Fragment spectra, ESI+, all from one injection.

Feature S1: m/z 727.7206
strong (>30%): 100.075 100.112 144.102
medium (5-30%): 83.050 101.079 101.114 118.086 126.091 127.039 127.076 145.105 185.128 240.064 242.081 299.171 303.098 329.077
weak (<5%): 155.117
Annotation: By mass alone: 144.102 C7H14NO2+, 127.076 C7H11O2+, 127.039 C6H7O3+, 126.091 C7H12NO+, 118.086 C5H12NO2+, 100.112 C6H14N+, 100.075 C5H10NO+, 83.050 C5H7O+. Retention 1.7 min.

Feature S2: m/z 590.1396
strong (>30%): 106.065 [C7H8N+] 151.984 [C3H6NO2S2+] 160.043 [C6H10NO2S+] 173.069 [C8H7N5+•] 177.034 201.065 241.031 259.071 274.091 [C11H16NO7+] 293.057 [C5H17N4O6S2+] 298.051 333.089 431.104
medium (5-30%): 174.077 [C8H8N5+] 191.080 202.069 213.064 334.090
Annotation: Ion C22H32N5O8S3+, likely [M+H]+ of C22H31N5O8S3; structure open. Estimated probability 0.80. Retention 1.7 min.
Chance of each structure for C22H31N5O8S3 [M+H]+: CC1(C)SC(C(NC(=O)C(N)c2ccccc2)C(=O)NC(CSSCC(N)C(=O)O)C(=O)O)NC1C(=O)O (in silico): 21%; none of these: 79%

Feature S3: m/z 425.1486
strong (>30%): 106.065 [C7H8N+] 116.070 [C5H10NO2+] 120.080 [C8H10N+] 146.061 [C9H8NO+] 160.042 [C6H10NO2S+] 163.086 [C9H11N2O+] 174.058 [C7H12NO2S+] 213.122 [C10H17N2O3+] 217.116 259.070
medium (5-30%): 114.037 [C5H8NS+] 128.053 [C6H10NS+] 183.148 [C10H19N2O+] 185.071 [C11H9N2O+] 203.081 [C11H11N2O2+] 221.092 [C11H13N2O3+] 241.062 333.096 [C15H15N3O6+•]
Annotation: Ion C18H25N4O6S+, likely [M+H]+ of C18H24N4O6S; structure open. Likely class: Carboxylic acids and derivatives. Estimated probability 0.86. Retention 1.8 min.
Chance of each structure for C18H24N4O6S [M+H]+: CC1(C)SC(C(NC(=O)C(N)c2ccccc2)C(=O)NCC(=O)O)NC1C(=O)O (in silico): 8%; CC1(C)SC(C(NC(=O)C(NC(=O)CN)c2ccccc2)C(=O)O)NC1C(=O)O (in silico): 5%; none of these: 87%

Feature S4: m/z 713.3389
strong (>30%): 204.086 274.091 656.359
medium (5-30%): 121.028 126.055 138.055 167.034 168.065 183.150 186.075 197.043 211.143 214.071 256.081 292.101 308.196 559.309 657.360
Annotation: By mass alone: 138.055 C7H8NO2+. Retention 1.8 min.

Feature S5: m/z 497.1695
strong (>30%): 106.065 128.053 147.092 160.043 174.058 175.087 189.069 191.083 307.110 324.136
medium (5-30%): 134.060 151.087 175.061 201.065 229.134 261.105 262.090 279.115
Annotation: Reads as calcium adduct ion (CaC17H35N3O9S+). Estimated probability 0.57. Retention 1.8 min.

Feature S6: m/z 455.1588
strong (>30%): 106.065 [C7H8N+] 146.061 160.043 173.071 [C10H9N2O+] 174.056 233.091 [C12H13N2O3+] 251.102 [C12H15N2O4+] 261.087 333.089 [C16H17N2O4S+]
medium (5-30%): 118.065 [C8H8N+] 155.082 [C7H11N2O2+] 187.108 [C8H15N2O3+] 201.065 205.095 213.066 215.139 [C10H19N2O3+] 241.063 259.071
Annotation: Ion C19H27N4O7S+, likely [M+H]+ of C19H26N4O7S; structure open. Estimated probability 0.81. Retention 1.8 min.
Chance of each structure for C19H26N4O7S [M+H]+: CC1(C)SC(C(NC(=O)C(N)c2ccccc2)C(=O)NC(CO)C(=O)O)NC1C(=O)O (in silico): 15%; none of these: 85%

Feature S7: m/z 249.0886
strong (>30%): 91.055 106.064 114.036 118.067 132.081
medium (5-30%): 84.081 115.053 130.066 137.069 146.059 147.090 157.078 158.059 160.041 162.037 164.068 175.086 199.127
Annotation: By mass alone: 132.081 C9H10N+, 130.066 C9H8N+, 115.053 C9H7+, 106.064 C7H8N+, 84.081 C5H10N+. Retention 1.8 min.

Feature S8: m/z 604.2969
strong (>30%): 136.075 [C8H10NO+] 169.133 [C9H17N2O+] 197.128 [C10H17N2O2+] 227.102 [C10H15N2O4+] 233.129 [C13H17N2O2+] 261.123 [C14H17N2O3+] 326.169 [C15H24N3O5+] 360.191 [C19H26N3O4+] 489.233 [C24H33N4O7+] 604.295 [precursor]
medium (5-30%): 116.071 [C5H10NO2+] 201.121 229.117 [C10H17N2O4+] 245.113 [C10H17N2O5+] 262.125 441.234 [C20H33N4O7+] 461.237 [C23H33N4O6+] 490.236
Annotation: Likely beta-casochemotide-1, CC(C)C(NC(=O)C1CCCN1C(=O)C(N)Cc1ccc(O)cc1)C(=O)NC(CCC(=O)O)C(=O)N1CCCC1C(=O)O or a close isomer (C29H41N5O9, [M+H]+). Likely class: Polypeptides. Estimated probability 0.73. Retention 1.9 min.
Chance of each structure for C29H41N5O9 [M+H]+: beta-casochemotide-1, CC(C)C(NC(=O)C1CCCN1C(=O)C(N)Cc1ccc(O)cc1)C(=O)NC(CCC(=O)O)C(=O)N1CCCC1C(=O)O: 73%; none of these: 27%

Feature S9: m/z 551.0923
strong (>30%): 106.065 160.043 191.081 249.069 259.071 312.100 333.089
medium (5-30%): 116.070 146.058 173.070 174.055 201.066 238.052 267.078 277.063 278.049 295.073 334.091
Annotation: By mass alone: 116.070 C5H10NO2+, 106.065 C7H8N+. Retention 1.9 min.

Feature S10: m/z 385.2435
strong (>30%): 127.086 [C6H11N2O+] 155.081 [C7H11N2O2+] 215.139 [C10H19N2O3+]
medium (5-30%): 120.082 128.066 133.107 136.074 [C6H8N4+•] 141.104 160.043 169.096 [C8H13N2O2+] 173.089 174.094 188.109 209.117 [C12H17O3+] 216.141 220.080 270.074 272.161
Annotation: Best ion formula, uncertain: C18H33N4O5+. Estimated probability 0.56. Retention 1.9 min.

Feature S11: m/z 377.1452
strong (>30%): 204.137 [C13H18NO+] 243.088 [C12H11N4O2+] 244.088
medium (5-30%): 110.071 [C5H8N3+] 120.078 131.083 137.058 [C6H7N3O+•] 148.075 [C9H10NO+] 156.075 159.090 160.041 172.087 [C10H10N3+] 185.093 188.107 [C12H14NO+] 198.062 216.072 357.122 375.131
Annotation: [M+H]+ of C17H20N4O6; best candidate, uncertain: Riboflavin, Cc1cc2nc3c(=O)[nH]c(=O)nc-3n(CC(O)C(O)C(O)CO)c2cc1C. Estimated probability 0.58. Retention 1.9 min.
Chance of each structure for C17H20N4O6 [M+H]+: Riboflavin, Cc1cc2nc3c(=O)[nH]c(=O)nc-3n(CC(O)C(O)C(O)CO)c2cc1C: 58%; Cc1ccc2c(nc3c(=O)[nH]c(=O)nc-3n2CC(O)C(O)C(O)CO)c1C: 9%; none of these: 33%

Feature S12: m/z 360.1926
strong (>30%): 120.080 [C8H10N+] 213.123 [C10H17N2O3+] 229.154 [C11H21N2O3+]
medium (5-30%): 104.053 106.064 [C7H8N+] 116.070 [C5H10NO2+] 121.083 142.089 143.120 160.045 181.099 183.151 184.154 202.112 213.065 [C12H9N2O2+] 217.132 230.159 263.140
Annotation: Ion C19H26N3O4+, likely [M+H]+ of C19H25N3O4; structure open. Estimated probability 0.72. Retention 1.9 min.
Chance of each structure for C19H25N3O4 [M+H]+: Phe-Pro-Pro, NC(Cc1ccccc1)C(=O)N1CCCC1C(=O)N1CCCC1C(=O)O: 18%; Pro-Phe-Pro, O=C(NC(Cc1ccccc1)C(=O)N1CCCC1C(=O)O)C1CCCN1: 3%; none of these: 79%

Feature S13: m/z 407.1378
strong (>30%): 106.065 [C7H8N+] 163.087 [C9H11N2O+]
medium (5-30%): 107.067 114.038 [C5H8NS+] 160.042 [C6H10NO2S+] 164.089 167.106 [C10H15O2+] 174.056 192.047 [C10H10NOS+]
weak (<5%): 139.112 [C9H15O+] 189.070
Annotation: Tentatively CNC(=O)NC(C(=O)NC1C(=O)N2C1SC(C)(C)C2C(=O)O)c1ccccc1 or a related isomer (C18H22N4O5S, [M+H]+). Likely class: Peptidomimetics. Estimated probability 0.52. Retention 1.9 min.
Chance of each structure for C18H22N4O5S [M+H]+: CC1(C)SC2C(NC(=O)C(NC(=O)CN)c3ccccc3)C(=O)N2C1C(=O)O: 30%; CNC(=O)NC(C(=O)NC1C(=O)N2C1SC(C)(C)C2C(=O)O)c1ccccc1: 11%; none of these: 59%

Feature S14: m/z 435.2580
strong (>30%): 86.097 [C5H12N+] 106.065 [C7H8N+] 110.071 [C5H8N3+] 120.080 [C8H10N+] 185.164 [C10H21N2O+] 193.097 [C10H13N2O2+] 199.108 [C9H15N2O3+] 204.103 204.135 215.139 [C10H19N2O3+] 227.101 [C10H15N2O4+] 252.107
medium (5-30%): 129.101 147.044 [C9H7O2+] 160.043 301.151 [C12H21N4O5+] 318.177 431.260
Annotation: Best ion formula, uncertain: C22H35N4O5+. This scan alone may not settle the call. Estimated probability 0.57. Retention 1.9 min.

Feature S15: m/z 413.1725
strong (>30%): 162.091 [C10H12NO+] 174.091 [C11H12NO+] 202.122 [C13H16NO+] 204.138 [C13H18NO+] 232.133 [C14H18NO2+] 250.144 [C14H20NO3+]
medium (5-30%): 134.059 [C8H8NO+] 176.106 [C11H14NO+] 188.106 [C12H14NO+] 189.113 190.122 [C12H16NO+] 201.115 [C13H15NO+•] 204.104 [C9H18NO2S+] 205.142 214.123 220.135 233.136 251.147
Annotation: Best ion formula, uncertain: C19H29N2O6S+. This scan alone may not settle the call. Estimated probability 0.73. Retention 1.9 min.

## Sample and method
Source: Mus musculus
MS platform: impact
Genotype: ApoE knockout
Material: feces
Title: ApoE-Knockout Mice Hypoxia Antibiotics
Keywords: Fecal, Mouse, Hypoxia
